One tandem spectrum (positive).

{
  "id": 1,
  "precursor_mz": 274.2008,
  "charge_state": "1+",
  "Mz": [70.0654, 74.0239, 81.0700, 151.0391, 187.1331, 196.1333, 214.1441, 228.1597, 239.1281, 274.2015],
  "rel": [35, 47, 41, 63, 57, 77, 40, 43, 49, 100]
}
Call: Best ion formula, uncertain: C14H28NO4+. (p = 0.63). Retention 2.1 min.
Assigned peaks: 70.0654 = C4H8N+; 74.0239 = C2H4NO2+; 81.0700 = C6H9+; 187.1331 = C10H19O3+; 196.1333 = C11H18NO2+; 214.1441 = C11H20NO3+; 228.1597 = C12H22NO3+; 274.2015 = C14H28NO4+ precursor

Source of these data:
Source given for the study: environmental samples
MS platform: Q Exactive
Preparation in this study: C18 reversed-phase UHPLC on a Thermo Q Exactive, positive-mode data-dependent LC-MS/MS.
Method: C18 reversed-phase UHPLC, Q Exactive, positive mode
Dataset: EMP 500 Metabolomics
Accession: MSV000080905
